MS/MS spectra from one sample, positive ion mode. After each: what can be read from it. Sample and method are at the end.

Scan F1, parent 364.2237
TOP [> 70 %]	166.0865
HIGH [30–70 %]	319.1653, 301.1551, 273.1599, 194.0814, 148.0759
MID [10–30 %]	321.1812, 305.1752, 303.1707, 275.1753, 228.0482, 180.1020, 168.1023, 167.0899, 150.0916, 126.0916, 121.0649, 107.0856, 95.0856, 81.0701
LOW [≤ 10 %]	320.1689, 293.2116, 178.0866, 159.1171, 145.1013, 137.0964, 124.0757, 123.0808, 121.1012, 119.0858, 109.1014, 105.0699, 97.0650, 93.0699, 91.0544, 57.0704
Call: Precursor loses C2H7N to 319.1653, C3H9NO2 to 273.1599. Formula candidates: C19H30N3O4+ (score 0.75, explains 95%). The first would be C19H29N3O4 as [M+H]+. Under C19H30N3O4+: fragment formulas: 321.1812 C17H25N2O4+, 319.1653 C17H23N2O4+, 305.1752 C18H25O4+, 303.1707 C17H23N2O3+, 301.1551 C17H21N2O3+, 293.2116 C18H29O3+, 275.1753 C16H23N2O2+, 273.1599 C16H21N2O2+, 194.0814 C10H12NO3+, 180.1020 C10H14NO2+, 178.0866 C10H12NO2+, 168.1023 C9H14NO2+, 166.0865 C9H12NO2+, 159.1171 C12H15+, 150.0916 C9H12NO+, 148.0759 C9H10NO+, 145.1013 C11H13+, 137.0964 C9H13O+, 126.0916 C7H12NO+, 124.0757 C7H10NO+, 123.0808 C8H11O+, 121.1012 C9H13+, 121.0649 C8H9O+, 119.0858 C9H11+, 109.1014 C8H13+, 107.0856 C8H11+, 105.0699 C8H9+, 97.0650 C6H9O+, 95.0856 C7H11+, 93.0699 C7H9+, 91.0544 C7H7+, 81.0701 C6H9+, 57.0704 C4H9+. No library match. Observed at 189 s.

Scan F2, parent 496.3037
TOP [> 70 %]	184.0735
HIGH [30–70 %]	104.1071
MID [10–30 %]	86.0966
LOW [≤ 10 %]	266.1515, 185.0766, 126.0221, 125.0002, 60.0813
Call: Likely formula C23H46NO8P ([M+H]+, ion C23H47NO8P+). Class: Glycerophospholipids. Observed at 188 s.
Assigned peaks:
266.1515 = C11H25NO4P+
184.0735 = C5H15NO4P+
125.0002 = C2H6O4P+
104.1071 = C5H14NO+
86.0966 = C5H12N+

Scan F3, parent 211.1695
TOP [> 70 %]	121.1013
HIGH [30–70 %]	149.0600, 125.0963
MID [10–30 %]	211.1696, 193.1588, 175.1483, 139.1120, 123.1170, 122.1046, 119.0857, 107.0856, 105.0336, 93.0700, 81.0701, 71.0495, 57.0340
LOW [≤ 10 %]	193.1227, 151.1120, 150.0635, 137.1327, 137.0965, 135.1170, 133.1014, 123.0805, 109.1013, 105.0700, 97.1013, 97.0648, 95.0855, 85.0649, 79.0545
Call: Likely formula C13H22O2 ([M+H]+, ion C13H23O2+). Observed at 188 s.
Assigned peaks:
211.1696 = C13H23O2+ (precursor)
193.1588 = C13H21O+ (H2O lost)
175.1483 = C13H19+ (2 H2O lost)
151.1120 = C10H15O+ (C3H8O lost)
139.1120 = C9H15O+ (C4H8O lost)
137.1327 = C10H17+ (C3H6O2 lost)
137.0965 = C9H13O+ (C4H10O lost)
135.1170 = C10H15+ (C3H8O2 lost)
133.1014 = C10H13+ (C3H10O2 lost)
125.0963 = C8H13O+ (C5H10O lost)
123.1170 = C9H15+ (C4H8O2 lost)
121.1013 = C9H13+ (C4H10O2 lost)
109.1013 = C8H13+
107.0856 = C8H11+
95.0855 = C7H11+
93.0700 = C7H9+
81.0701 = C6H9+
71.0495 = C4H7O+
57.0340 = C3H5O+

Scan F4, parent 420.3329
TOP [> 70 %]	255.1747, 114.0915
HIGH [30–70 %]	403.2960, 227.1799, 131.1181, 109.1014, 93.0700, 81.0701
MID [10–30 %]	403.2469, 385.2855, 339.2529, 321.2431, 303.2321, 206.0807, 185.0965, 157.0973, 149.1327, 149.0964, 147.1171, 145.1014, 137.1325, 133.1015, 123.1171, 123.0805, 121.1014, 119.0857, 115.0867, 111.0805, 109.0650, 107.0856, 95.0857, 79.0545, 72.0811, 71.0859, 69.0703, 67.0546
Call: Low-mass fragments fit 157.0973 C7H13N2O2+, 149.1327 C11H17+, 149.0964 C10H13O+, 147.1171 C11H15+, 145.1014 C11H13+, 137.1325 C10H17+, 133.1015 C10H13+, 131.1181 C6H15N2O+, 123.1171 C9H15+, 123.0805 C8H11O+, 121.1014 C9H13+, 119.0857 C9H11+, 115.0867 C5H11N2O+, 114.0915 C6H12NO+, 111.0805 C7H11O+, 109.1014 C8H13+, 109.0650 C7H9O+, 107.0856 C8H11+, 95.0857 C7H11+, 93.0700 C7H9+, 81.0701 C6H9+, 79.0545 C6H7+, 72.0811 C4H10N+, 71.0859 C5H11+, 69.0703 C5H9+, 67.0546 C5H7+. No confident formula. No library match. Observed at 189 s.

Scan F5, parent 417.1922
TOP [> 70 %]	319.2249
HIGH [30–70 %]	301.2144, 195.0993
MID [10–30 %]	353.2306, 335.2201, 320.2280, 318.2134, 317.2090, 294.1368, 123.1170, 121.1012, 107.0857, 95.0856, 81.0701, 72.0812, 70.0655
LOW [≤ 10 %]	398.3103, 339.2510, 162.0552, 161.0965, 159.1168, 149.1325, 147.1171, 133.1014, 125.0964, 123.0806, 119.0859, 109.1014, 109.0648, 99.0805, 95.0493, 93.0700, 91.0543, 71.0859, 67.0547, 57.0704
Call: Low-mass fragments fit 149.1325 C11H17+, 147.1171 C11H15+, 133.1014 C10H13+, 125.0964 C8H13O+, 123.1170 C9H15+, 123.0806 C8H11O+, 121.1012 C9H13+, 119.0859 C9H11+, 109.1014 C8H13+, 109.0648 C7H9O+, 107.0857 C8H11+, 99.0805 C6H11O+, 95.0856 C7H11+, 93.0700 C7H9+, 91.0543 C7H7+, 81.0701 C6H9+, 72.0812 C4H10N+, 71.0859 C5H11+, 70.0655 C4H8N+, 67.0547 C5H7+, 57.0704 C4H9+. No confident formula. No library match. Observed at 191 s.

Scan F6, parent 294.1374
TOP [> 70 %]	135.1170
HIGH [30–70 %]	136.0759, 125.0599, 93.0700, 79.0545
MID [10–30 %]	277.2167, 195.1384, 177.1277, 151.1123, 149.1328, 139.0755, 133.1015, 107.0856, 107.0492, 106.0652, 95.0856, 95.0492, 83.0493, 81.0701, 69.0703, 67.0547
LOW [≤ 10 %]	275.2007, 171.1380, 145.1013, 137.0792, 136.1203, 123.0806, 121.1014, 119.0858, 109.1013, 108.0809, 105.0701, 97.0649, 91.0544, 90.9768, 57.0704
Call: Formula candidates: C12H24NO5S+ (score 0.83, explains 92%). The first would be C12H23NO5S as [M+H]+. Under C12H24NO5S+: fragment formulas: 195.1384 C12H19O2+, 171.1380 C10H19O2+, 151.1123 C10H15O+, 149.1328 C11H17+, 145.1013 C11H13+, 139.0755 C8H11O2+, 136.0759 C8H10NO+, 135.1170 C10H15+, 133.1015 C10H13+, 125.0599 C7H9O2+, 123.0806 C8H11O+, 121.1014 C9H13+, 119.0858 C9H11+, 109.1013 C8H13+, 108.0809 C7H10N+, 107.0856 C8H11+, 107.0492 C7H7O+, 106.0652 C7H8N+, 105.0701 C8H9+, 97.0649 C6H9O+, 95.0856 C7H11+, 95.0492 C6H7O+, 93.0700 C7H9+, 91.0544 C7H7+, 83.0493 C5H7O+, 81.0701 C6H9+, 79.0545 C6H7+, 69.0703 C5H9+, 67.0547 C5H7+, 57.0704 C4H9+. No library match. Observed at 185 s.

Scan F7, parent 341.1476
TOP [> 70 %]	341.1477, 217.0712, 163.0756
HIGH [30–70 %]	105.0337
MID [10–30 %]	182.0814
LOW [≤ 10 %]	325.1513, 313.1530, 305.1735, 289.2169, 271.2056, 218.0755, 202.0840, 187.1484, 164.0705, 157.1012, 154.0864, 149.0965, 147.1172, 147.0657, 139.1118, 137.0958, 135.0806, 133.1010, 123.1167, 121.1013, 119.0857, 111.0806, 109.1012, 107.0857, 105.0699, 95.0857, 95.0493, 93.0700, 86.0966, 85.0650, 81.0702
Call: Likely formula C17H22N2O4 ([M+Na]+, ion C17H22N2NaO4+). Another ion of the same compound would help confirm this. Observed at 188 s.
Assigned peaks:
341.1477 = C17H22N2NaO4+ (precursor)
313.1530 = C16H22N2NaO3+ (CO lost)
217.0712 = C10H12NNaO3+•
202.0840 = C10H13NNaO2+
187.1484 = C14H19+
182.0814 = C9H12NO3+
164.0705 = C9H10NO2+
163.0756 = C10H11O2+
154.0864 = C8H12NO2+
149.0965 = C10H13O+
147.1172 = C11H15+
147.0657 = C6H11O4+
139.1118 = C9H15O+
133.1010 = C10H13+
123.1167 = C9H15+
121.1013 = C9H13+
119.0857 = C9H11+
111.0806 = C7H11O+
109.1012 = C8H13+
107.0857 = C8H11+
105.0699 = C8H9+
105.0337 = C7H5O+
95.0857 = C7H11+
95.0493 = C6H7O+
93.0700 = C7H9+
86.0966 = C5H12N+
85.0650 = C5H9O+
81.0702 = C6H9+

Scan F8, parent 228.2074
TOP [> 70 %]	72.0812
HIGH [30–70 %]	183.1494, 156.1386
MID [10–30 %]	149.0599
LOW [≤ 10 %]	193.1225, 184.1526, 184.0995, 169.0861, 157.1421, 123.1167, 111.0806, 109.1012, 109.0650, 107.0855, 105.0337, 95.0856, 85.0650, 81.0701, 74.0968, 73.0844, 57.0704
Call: Ion formula probably C12H26N3O+. This scan alone may not settle the call. Observed at 184 s.
Assigned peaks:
183.1494 = C10H19N2O+ (C2H7N lost)
156.1386 = C9H18NO+ (C3H8N2 lost)
109.1012 = C8H13+
105.0337 = C7H5O+
81.0701 = C6H9+
72.0812 = C4H10N+

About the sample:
Species: Mus musculus
Acquired on: Q Exactive
Method: C18 positive mode DDA Q Exactive
Material: feces
Project: Maternal Infant Mouse Antibiotics
Keywords: antibiotics, milk
Accession: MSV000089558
